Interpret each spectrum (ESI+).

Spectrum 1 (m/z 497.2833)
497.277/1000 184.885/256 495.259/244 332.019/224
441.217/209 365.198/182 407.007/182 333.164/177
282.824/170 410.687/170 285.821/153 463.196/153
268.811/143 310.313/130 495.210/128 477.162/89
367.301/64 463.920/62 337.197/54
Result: Best ion formula, uncertain: C28H43NaO4P+. This ion alone may not settle the call. tR 9.2 min.

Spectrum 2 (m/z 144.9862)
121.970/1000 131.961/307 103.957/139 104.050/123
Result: Reads as inorganic or metal-containing ion. A better scan would help confirm this. tR 9.2 min.

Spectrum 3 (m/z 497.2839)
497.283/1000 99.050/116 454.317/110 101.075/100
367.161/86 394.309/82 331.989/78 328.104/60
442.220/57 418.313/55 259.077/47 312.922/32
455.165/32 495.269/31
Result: Best ion formula, uncertain: C28H43NaO4P+. This ion alone may not settle the call. tR 9.3 min.

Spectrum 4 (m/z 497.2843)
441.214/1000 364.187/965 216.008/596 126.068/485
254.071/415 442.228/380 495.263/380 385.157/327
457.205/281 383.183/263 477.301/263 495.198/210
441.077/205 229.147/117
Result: Best ion formula, uncertain: C28H43NaO4P+. This ion alone may not settle the call. tR 9.3 min.

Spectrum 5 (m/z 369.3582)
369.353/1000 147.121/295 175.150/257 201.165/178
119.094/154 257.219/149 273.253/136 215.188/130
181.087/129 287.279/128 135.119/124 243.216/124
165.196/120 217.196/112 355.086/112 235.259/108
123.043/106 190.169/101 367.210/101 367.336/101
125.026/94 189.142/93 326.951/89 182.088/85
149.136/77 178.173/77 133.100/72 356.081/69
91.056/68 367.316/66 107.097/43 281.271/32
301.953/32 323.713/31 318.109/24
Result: Best ion formula, uncertain: C27H45+. A better scan would help confirm this. Some main peaks are unassigned, so the spectrum may be mixed. tR 9.3 min.

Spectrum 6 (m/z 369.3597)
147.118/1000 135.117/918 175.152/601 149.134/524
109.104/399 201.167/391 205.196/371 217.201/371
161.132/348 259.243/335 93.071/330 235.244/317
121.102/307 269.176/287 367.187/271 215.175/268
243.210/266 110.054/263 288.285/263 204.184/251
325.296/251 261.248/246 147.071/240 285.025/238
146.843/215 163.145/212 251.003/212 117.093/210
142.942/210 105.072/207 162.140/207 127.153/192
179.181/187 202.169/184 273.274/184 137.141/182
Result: By mass alone: 149.134 C11H17+, 147.118 C11H15+, 93.071 C7H9+. tR 9.3 min.

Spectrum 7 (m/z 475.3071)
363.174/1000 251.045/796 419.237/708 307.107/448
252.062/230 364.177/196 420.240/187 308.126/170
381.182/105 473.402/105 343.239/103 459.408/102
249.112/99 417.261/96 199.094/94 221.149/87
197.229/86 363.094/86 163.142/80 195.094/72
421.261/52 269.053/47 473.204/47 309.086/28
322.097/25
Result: Best ion formula, uncertain: C28H44O4P+. tR 9.4 min.
Assigned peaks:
  419.237 = C24H36O4P+
  417.261 = C25H38O3P+
  363.174 = C20H28O4P+
  343.239 = C19H36O3P+
  307.107 = C16H20O4P+
  197.229 = C14H29+
Ranked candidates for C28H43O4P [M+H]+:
  bis(2,4-ditert-butylphenyl) hydrogen phosphate, CC(C)(C)c1ccc(OP(=O)(O)Oc2ccc(C(C)(C)C)cc2C(C)(C)C)c(C(C)(C)C)c1, p=0.28
  something else, p=0.72

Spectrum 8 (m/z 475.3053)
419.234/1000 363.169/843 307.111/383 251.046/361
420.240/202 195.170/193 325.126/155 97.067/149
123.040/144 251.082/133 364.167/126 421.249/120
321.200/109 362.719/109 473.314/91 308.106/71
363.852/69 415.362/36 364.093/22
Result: Best ion formula, uncertain: C28H44O4P+. tR 9.4 min.
Assigned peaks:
  421.249 = C24H38O4P+
  419.234 = C24H36O4P+
  307.111 = C16H20O4P+
  251.082 = C13H16O3P+
  251.046 = C12H12O4P+
  97.067 = C6H9O+
Ranked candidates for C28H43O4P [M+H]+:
  bis(2,4-ditert-butylphenyl) hydrogen phosphate, CC(C)(C)c1ccc(OP(=O)(O)Oc2ccc(C(C)(C)C)cc2C(C)(C)C)c(C(C)(C)C)c1, p=0.28
  something else, p=0.72

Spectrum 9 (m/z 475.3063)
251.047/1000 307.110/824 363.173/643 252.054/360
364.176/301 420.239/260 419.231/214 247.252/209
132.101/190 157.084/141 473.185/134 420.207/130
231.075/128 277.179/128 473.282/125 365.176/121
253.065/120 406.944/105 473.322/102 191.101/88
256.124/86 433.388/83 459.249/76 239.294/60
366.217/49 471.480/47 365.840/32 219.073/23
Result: Best ion formula, uncertain: C28H44O4P+. A better scan would help confirm this. tR 9.4 min.
Assigned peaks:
  363.173 = C20H28O4P+
  307.110 = C16H20O4P+
  251.047 = C12H12O4P+
Ranked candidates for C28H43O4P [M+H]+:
  bis(2,4-ditert-butylphenyl) hydrogen phosphate, CC(C)(C)c1ccc(OP(=O)(O)Oc2ccc(C(C)(C)C)cc2C(C)(C)C)c(C(C)(C)C)c1, p=0.22
  bis(2,6-ditert-butylphenyl) hydrogen phosphate, CC(C)(C)c1cccc(C(C)(C)C)c1OP(=O)(O)Oc1c(C(C)(C)C)cccc1C(C)(C)C, p=0.04
  something else, p=0.74

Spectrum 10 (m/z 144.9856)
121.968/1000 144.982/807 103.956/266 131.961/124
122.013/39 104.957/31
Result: Best ion formula, uncertain: C5H2N2NaS+. Some main peaks are unassigned, so the spectrum may be mixed. tR 9.5 min.

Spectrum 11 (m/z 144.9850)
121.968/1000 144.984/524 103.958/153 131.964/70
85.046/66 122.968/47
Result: Best ion formula, uncertain: C5H2N2NaS+. A better scan would help confirm this. Some main peaks are unassigned, so the spectrum may be mixed. tR 9.7 min.

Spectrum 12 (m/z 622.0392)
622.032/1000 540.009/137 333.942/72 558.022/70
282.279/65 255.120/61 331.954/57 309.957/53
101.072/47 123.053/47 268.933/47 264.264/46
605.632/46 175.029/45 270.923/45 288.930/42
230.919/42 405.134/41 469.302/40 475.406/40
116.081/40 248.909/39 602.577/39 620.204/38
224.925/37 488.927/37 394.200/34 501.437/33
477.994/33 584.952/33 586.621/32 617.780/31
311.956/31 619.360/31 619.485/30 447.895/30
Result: Mass differences fit CH2O2 + H2O to 558.022. By mass alone: 101.072 C4H9N2O+. tR 9.8 min.

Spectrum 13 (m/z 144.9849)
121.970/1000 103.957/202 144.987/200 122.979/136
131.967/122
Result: Best ion formula, uncertain: C5H2N2NaS+. A better scan would help confirm this. Some main peaks are unassigned, so the spectrum may be mixed. tR 9.8 min.

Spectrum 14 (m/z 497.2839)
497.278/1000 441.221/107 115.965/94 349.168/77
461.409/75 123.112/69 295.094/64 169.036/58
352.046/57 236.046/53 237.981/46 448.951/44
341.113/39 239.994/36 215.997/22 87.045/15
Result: Mass differences fit C4H8 to 441.221. By mass alone: 87.045 C4H7O2+. tR 9.8 min.

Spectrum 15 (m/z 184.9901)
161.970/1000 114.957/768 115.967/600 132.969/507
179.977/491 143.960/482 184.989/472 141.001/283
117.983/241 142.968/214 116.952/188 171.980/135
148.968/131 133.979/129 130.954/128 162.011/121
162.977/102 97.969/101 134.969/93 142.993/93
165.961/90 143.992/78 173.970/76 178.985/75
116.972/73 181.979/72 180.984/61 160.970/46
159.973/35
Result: Reads as inorganic or metal-containing ion. tR 10.0 min.

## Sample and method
Organism: Homo sapiens
Mass spectrometer: maXis
Study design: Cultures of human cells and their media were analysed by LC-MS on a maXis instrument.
Preparation in this study: Extraction followed a lab SOP for saliva extraction; LC-MS/MS on a maXis instrument.
Method: maXis
Material: cell culture
Dataset: Human cell cultures
Repository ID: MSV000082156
